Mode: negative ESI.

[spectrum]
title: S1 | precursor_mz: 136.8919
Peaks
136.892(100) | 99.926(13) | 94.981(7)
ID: Likely inorganic or metal-containing ion. A better scan would help confirm this. The spectrum may be mixed. Elutes at 13.4 min. Energy setting: 77.

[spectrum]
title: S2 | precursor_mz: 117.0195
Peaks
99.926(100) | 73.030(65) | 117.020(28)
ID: Composition C4H5O4-; not identified further. The spectrum may be mixed. Elutes at 13.4 min. Energy setting: 77.

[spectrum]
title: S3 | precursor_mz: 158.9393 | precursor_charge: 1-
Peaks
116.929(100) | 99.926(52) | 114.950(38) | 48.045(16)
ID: Likely metal adduct ion. Elutes at 13.5 min. Energy setting: 77.

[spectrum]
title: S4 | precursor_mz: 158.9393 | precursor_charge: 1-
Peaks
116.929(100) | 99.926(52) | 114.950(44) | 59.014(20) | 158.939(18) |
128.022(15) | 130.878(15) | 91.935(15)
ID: Likely inorganic or metal-containing ion. Elutes at 13.5 min. Energy setting: 77.

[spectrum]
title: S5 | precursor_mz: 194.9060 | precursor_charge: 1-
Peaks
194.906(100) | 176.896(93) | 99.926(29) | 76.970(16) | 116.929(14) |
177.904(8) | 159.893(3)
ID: Likely inorganic or metal-containing ion. Elutes at 13.4 min. Energy setting: 77.

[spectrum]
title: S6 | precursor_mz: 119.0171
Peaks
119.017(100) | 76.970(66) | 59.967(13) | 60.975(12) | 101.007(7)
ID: Ion formula probably C4H7O2S-. Likely class: Sulfonyls. Elutes at 13.5 min. Energy setting: 77.
Assigned peaks: m/z 60.975 CHOS- loss of C3H6O; m/z 76.970 CHO2S- loss of C3H6; m/z 101.007 C4H5OS- loss of H2O; m/z 119.017 precursor

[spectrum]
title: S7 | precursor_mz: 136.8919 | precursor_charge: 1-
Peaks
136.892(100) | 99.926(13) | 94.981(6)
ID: Likely inorganic or metal-containing ion. A better scan would help confirm this. The spectrum may be mixed. Elutes at 13.6 min. Energy setting: 77.

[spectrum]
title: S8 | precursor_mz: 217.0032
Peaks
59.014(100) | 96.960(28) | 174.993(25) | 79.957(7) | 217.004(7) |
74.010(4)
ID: Precursor loses C2H2O to 174.993. Candidate ion formulas, none certain: C5H5N4O4S-, score 0.10. Elutes at 13.5 min. Energy setting: 77.

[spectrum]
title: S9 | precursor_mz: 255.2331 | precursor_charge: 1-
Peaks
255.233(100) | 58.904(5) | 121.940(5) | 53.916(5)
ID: Composition C16H31O2-; not identified further. Elutes at 13.4 min. Energy setting: 77.

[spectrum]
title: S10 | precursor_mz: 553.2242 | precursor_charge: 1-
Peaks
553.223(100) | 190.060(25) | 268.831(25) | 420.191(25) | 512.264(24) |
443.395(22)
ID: Ion formula probably C21H34N6NaO10-. Another ion of the same compound would help confirm this. Elutes at 13.5 min. Energy setting: 77.

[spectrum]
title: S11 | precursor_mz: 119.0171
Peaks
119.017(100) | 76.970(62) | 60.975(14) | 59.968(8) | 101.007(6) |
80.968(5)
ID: Ion formula probably C4H7O2S-. Elutes at 13.5 min. Energy setting: 77.
Assigned peaks: m/z 60.975 CHOS- loss of C3H6O; m/z 76.970 CHO2S- loss of C3H6; m/z 101.007 C4H5OS- loss of H2O; m/z 119.017 precursor

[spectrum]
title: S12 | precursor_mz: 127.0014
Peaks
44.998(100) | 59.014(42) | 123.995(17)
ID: Probably not a sample metabolite as such: salt cluster ion, C3H4O4Na-. A better scan would help confirm this. Elutes at 13.5 min. Energy setting: 77.

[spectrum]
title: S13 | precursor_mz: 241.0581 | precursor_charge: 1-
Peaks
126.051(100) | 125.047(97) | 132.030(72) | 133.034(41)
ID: Ion formula probably C8H9N4O5-. A better scan would help confirm this. Elutes at 13.4 min. Energy setting: 77.
Assigned peaks: m/z 125.047 C4H5N4O- loss of C4H4O4; m/z 132.030 C4H6NO4- loss of C4H3N3O

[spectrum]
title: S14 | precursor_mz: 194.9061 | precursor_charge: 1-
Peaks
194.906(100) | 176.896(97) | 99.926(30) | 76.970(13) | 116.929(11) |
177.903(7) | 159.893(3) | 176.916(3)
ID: Likely inorganic or metal-containing ion. Elutes at 13.5 min. Energy setting: 77.

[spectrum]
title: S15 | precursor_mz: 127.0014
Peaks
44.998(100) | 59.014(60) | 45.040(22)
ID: Probably not a sample metabolite as such: salt cluster ion, C3H4O4Na-. A better scan would help confirm this. Elutes at 13.4 min. Energy setting: 77.

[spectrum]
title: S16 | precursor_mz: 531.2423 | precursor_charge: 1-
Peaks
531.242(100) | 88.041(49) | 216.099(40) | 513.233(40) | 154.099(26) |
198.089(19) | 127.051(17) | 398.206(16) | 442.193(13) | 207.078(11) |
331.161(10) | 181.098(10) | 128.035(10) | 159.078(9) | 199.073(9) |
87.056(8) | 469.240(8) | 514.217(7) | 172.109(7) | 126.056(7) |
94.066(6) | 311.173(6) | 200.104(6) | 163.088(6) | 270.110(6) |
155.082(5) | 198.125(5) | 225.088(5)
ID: Tentatively CC(N)C(=O)NC(CCC(=O)NC(CCCC(N)C(=O)O)C(=O)NC(C)C(=O)NC(C)C(=O)O)C(=O)O or a related isomer (C21H36N6O10, [M-H]-). Likely class: Carboxylic acids and derivatives. Elutes at 13.5 min. Energy setting: 77.
Ranked candidates for C21H36N6O10 [M-H]-: CC(N)C(=O)NC(CCC(=O)NC(CCCC(N)C(=O)O)C(=O)NC(C)C(=O)NC(C)C(=O)O)C(=O)O 0.26; none of these 0.74
Assigned peaks: m/z 87.056 C3H7N2O-; m/z 88.041 C3H6NO2-; m/z 94.066 C6H8N-; m/z 126.056 C6H8NO2-; m/z 127.051 C5H7N2O2-; m/z 128.035 C5H6NO3-; m/z 154.099 C7H12N3O-; m/z 155.082 C7H11N2O2-; m/z 159.078 C6H11N2O3-; m/z 163.088 C9H11N2O-; m/z 172.109 C7H14N3O2-; m/z 181.098 C9H13N2O2-; m/z 198.089 C8H12N3O3-; m/z 198.125 C9H16N3O2-; m/z 199.073 C8H11N2O4-; m/z 200.104 C8H14N3O3-; m/z 207.078 C10H11N2O3-; m/z 216.099 C8H14N3O4-; m/z 225.088 C10H13N2O4-; m/z 270.110 C11H16N3O5-; m/z 311.173 C14H23N4O4-; m/z 331.161 C12H27O10-; m/z 513.233 C21H33N6O9- loss of H2O; m/z 514.217 C21H32N5O10- loss of NH3; m/z 531.242 precursor

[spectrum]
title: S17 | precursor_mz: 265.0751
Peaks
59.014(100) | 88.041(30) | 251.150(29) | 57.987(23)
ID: Composition C10H17O6S-; not identified further. A better scan would help confirm this. Elutes at 13.4 min. Energy setting: 77.
Assigned peaks: m/z 59.014 C2H3O2-

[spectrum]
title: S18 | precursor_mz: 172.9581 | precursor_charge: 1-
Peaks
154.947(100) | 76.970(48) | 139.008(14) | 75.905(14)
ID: Likely inorganic or metal-containing ion. Elutes at 13.5 min. Energy setting: 77.

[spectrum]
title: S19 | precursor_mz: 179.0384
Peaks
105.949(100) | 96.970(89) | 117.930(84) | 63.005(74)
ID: Likely inorganic or metal-containing ion. Elutes at 13.4 min. Energy setting: 77.

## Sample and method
Organism or sample type: Escherichia coli
MS platform: Thermo Orbitrap Exploris 240
Strain: clinical isolate
Dose: 4x MIC
Time: 2 h
Material: bacterial cell pellet
Title: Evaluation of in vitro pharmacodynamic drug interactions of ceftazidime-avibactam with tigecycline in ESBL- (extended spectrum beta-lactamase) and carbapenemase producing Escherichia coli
